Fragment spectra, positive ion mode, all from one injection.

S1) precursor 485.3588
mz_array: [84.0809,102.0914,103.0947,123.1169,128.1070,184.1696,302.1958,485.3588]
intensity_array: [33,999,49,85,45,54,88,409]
assignment: [null,"C5H12NO+",null,"C9H15+","C7H14NO+","C11H22NO+ from *C1CC(C)(C)N(CCO)C(C)(C)C1","C15H28NO5+ from *OC(=O)CCC(=O)OC1CC(C)(C)N(CCO)C(C)(C)C1","precursor"]
Interpretation: [M+H]+ of C26H48N2O6, probably CC1(C)CC(OC(=O)CCC(=O)OC2CC(C)(C)N(CCO)C(C)(C)C2)CC(C)(C)N1CCO. Likely class: Piperidines. It comes off at 1.5 min.
Chance of each structure for C26H48N2O6 [M+H]+: CC1(C)CC(OC(=O)CCC(=O)OC2CC(C)(C)N(CCO)C(C)(C)C2)CC(C)(C)N1CCO: 72%; CCON1C(C)(C)CC(OC(=O)CCC(=O)OC2CC(C)(C)N(OCC)C(C)(C)C2)CC1(C)C: 4%; none of these: 24%

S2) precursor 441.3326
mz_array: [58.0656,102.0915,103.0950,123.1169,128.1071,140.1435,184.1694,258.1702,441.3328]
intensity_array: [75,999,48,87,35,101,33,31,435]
assignment: ["C3H8N+","C5H12NO+",null,"C9H15+",null,"C9H18N+",null,null,"precursor"]
Interpretation: Likely formula C24H44N2O5 ([M+H]+, ion C24H45N2O5+). It comes off at 1.6 min.
Chance of each structure for C24H44N2O5 [M+H]+: CC1(C)CC(OC(=O)CCC(=O)OC2CC(C)(C)N(CCO)C(C)(C)C2)CC(C)(C)N1 (in silico): 16%; none of these: 84%

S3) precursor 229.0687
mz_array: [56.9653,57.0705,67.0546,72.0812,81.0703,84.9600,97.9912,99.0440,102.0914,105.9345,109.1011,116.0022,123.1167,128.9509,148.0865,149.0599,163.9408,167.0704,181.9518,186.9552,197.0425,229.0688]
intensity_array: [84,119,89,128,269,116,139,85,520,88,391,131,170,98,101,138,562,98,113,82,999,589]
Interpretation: The ion is C8H14NaO6+. This scan alone may not settle the call. It comes off at 1.5 min.

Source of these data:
Instrument: Q Exactive
Method: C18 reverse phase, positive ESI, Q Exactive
Run type: blank
Tags: SEED, untargeted metabolomics, fecal
MassIVE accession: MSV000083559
